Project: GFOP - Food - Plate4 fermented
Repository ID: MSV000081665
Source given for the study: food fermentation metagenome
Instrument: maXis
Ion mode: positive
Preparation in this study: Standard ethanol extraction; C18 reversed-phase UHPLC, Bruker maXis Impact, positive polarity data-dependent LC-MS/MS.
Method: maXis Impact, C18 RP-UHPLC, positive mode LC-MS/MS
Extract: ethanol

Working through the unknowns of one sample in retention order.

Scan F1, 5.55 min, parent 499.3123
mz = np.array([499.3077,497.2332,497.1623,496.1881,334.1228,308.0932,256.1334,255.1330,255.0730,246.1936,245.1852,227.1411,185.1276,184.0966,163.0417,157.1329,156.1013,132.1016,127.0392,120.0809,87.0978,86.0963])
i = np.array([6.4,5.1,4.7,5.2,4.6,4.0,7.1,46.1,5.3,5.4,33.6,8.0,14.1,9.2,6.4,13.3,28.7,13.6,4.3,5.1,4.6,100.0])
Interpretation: Ion C24H43N4O7+, likely [M+H]+ of C24H42N4O7; structure open. Another ion of the same compound would help confirm this.

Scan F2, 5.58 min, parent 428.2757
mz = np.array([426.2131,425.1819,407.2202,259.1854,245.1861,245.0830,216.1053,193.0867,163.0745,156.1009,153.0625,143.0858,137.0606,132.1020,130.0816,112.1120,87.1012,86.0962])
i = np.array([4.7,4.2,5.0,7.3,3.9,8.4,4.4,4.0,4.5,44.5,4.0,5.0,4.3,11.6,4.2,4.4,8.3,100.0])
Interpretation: Low-mass fragments fit 143.0858 C11H11+, 132.1020 C6H14NO2+, 86.0962 C5H12N+. No formula scored well. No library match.

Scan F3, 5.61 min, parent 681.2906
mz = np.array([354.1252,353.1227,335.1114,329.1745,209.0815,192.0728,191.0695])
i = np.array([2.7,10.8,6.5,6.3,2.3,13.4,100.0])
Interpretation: Ion formula probably C37H45O12+.

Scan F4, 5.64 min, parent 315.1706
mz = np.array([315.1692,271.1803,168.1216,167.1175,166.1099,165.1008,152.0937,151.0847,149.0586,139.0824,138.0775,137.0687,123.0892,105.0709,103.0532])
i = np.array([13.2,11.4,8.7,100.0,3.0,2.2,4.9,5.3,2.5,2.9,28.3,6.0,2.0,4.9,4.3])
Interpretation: Losses from the precursor: CO2 to 271.1803. Ion formula probably C18H23N2O3+.

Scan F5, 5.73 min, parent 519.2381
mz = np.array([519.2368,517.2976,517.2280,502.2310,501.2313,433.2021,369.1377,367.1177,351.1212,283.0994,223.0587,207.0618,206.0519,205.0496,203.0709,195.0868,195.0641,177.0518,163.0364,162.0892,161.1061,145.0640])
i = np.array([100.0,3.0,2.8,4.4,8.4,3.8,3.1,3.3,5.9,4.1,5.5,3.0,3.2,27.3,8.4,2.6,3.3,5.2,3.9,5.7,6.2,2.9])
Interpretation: No formula scored well. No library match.

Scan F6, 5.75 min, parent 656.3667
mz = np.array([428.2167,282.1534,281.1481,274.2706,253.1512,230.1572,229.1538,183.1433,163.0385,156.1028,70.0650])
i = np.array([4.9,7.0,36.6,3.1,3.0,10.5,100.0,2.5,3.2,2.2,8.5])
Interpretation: Ion formula probably C34H50N5O8+.

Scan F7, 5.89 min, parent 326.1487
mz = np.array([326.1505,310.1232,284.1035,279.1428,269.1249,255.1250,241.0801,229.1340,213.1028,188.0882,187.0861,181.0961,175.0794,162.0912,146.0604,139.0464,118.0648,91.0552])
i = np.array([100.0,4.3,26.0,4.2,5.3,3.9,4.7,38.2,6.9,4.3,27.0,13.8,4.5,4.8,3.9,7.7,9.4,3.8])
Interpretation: Low-mass fragments fit 118.0648 C8H8N+. Candidate ion formulas, none certain: C18H20N3O3+, score 0.83. The first would be C18H19N3O3 as [M+H]+. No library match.

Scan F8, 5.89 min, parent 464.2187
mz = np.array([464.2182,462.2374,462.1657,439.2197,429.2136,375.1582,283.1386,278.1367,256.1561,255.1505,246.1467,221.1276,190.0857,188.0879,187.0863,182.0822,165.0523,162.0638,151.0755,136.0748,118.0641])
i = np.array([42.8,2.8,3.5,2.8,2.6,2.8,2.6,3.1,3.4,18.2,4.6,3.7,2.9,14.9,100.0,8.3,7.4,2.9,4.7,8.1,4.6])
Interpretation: Ion C26H30N3O5+, likely [M+H]+ of C26H29N3O5; structure open. Likely class: Carboxylic acids and derivatives.

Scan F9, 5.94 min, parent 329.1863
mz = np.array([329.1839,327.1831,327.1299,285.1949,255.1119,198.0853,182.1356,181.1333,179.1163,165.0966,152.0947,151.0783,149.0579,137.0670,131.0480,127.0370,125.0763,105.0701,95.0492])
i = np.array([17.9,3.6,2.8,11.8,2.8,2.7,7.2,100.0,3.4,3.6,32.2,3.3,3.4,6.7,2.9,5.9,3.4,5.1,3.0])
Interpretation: Losses from the precursor: CO2 to 285.1949. Ion formula probably C19H25N2O3+.

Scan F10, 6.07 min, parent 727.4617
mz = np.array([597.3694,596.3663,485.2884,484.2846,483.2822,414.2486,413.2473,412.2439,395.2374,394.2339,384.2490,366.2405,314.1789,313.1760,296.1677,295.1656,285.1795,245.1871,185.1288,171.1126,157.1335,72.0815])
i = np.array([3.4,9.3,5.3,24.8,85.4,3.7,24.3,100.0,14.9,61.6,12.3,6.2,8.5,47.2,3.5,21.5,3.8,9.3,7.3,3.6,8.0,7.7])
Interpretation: Low-mass fragments fit 157.1335 C8H17N2O+, 72.0815 C4H10N+. No formula scored well. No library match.

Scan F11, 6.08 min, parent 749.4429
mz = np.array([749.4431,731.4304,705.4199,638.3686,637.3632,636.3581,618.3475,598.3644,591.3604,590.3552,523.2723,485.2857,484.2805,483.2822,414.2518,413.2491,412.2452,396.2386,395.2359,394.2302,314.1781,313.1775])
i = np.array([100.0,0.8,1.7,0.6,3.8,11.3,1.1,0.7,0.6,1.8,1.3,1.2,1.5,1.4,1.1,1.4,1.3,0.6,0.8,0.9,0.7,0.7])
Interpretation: No formula scored well. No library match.

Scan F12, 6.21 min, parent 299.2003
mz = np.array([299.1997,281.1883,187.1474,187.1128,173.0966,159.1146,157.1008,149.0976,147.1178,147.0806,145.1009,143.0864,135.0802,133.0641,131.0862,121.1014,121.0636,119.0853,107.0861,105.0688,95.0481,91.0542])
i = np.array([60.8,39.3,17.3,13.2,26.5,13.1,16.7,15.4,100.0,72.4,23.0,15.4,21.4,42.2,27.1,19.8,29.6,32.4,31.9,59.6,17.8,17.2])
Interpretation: Losses from the precursor: H2O to 281.1883. Ion formula C20H27O2+; adduct and structure open.

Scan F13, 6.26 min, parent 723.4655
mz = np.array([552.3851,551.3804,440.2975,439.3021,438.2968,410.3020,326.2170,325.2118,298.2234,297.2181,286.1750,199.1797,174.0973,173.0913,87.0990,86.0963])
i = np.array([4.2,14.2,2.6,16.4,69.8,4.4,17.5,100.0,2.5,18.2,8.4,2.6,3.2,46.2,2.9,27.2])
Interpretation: Ion C36H63N6O9+, likely [M+H]+ of C36H62N6O9; structure open.

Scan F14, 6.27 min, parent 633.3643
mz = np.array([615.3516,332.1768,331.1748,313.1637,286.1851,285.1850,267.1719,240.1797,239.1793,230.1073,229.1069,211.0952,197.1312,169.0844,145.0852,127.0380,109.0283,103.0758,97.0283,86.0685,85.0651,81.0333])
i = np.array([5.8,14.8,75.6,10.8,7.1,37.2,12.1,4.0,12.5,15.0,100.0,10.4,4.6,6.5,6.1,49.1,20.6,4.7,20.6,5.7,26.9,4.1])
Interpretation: Ion formula probably C35H53O10+.

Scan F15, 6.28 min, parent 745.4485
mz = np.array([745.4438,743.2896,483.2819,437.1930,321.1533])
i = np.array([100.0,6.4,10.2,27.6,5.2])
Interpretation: Ion formula probably C36H62N6NaO9+. Another ion of the same compound would help confirm this.

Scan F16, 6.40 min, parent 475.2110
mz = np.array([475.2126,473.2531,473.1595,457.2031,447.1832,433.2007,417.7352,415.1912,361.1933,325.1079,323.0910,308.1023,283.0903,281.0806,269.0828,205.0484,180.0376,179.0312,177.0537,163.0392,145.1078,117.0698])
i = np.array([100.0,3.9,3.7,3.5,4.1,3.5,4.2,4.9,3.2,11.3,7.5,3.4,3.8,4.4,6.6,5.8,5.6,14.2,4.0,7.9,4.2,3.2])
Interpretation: Losses from the precursor: C2H2O to 433.2007, C2H4O2 to 415.1912. Low-mass fragments fit 117.0698 C9H9+. No formula scored well. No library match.

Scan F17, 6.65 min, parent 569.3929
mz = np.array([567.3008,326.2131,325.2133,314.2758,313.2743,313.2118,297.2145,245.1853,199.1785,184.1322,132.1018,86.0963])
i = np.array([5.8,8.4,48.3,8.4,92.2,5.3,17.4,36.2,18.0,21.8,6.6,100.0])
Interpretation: Low-mass fragments fit 86.0963 C5H12N+. Candidate ion formulas, none certain: C34H53N2O5+, score 0.42. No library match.

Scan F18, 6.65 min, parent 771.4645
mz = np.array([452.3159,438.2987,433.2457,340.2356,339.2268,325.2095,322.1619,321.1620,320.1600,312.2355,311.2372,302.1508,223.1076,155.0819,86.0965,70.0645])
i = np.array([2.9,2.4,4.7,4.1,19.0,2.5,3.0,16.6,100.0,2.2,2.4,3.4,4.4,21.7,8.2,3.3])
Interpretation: Ion formula probably C40H63N6O9+.

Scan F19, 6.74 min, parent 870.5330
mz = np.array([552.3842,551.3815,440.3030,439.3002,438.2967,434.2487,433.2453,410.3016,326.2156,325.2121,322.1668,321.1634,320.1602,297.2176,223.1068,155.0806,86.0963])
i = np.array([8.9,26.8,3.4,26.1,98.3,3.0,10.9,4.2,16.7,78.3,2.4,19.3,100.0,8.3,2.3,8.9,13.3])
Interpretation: Ion formula probably C45H72N7O10+.

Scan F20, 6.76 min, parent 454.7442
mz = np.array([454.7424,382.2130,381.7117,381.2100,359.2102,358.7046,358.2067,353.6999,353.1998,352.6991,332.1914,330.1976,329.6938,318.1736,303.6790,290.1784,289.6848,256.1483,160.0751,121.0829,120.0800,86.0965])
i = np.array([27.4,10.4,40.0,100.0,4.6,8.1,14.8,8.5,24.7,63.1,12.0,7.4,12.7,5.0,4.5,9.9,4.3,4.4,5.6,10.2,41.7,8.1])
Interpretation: Low-mass fragments fit 120.0800 C8H10N+, 86.0965 C5H12N+. No formula scored well. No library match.

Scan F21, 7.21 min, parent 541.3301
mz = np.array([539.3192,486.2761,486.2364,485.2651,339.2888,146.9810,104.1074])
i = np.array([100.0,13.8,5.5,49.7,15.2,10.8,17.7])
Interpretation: Losses from the precursor: C4H8 to 485.2651. Low-mass fragments fit 104.1074 C5H14NO+. No formula scored well. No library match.

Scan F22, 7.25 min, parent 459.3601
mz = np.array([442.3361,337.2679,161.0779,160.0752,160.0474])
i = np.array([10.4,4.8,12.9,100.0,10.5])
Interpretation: Ion formula probably C28H47N2O3+.
Structure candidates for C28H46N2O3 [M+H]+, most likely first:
  CCCCCCC(O)CCCCCCCCCCC(=O)NCCc1c[nH]c2ccc(O)cc12 (0.35)
  not listed (0.65)
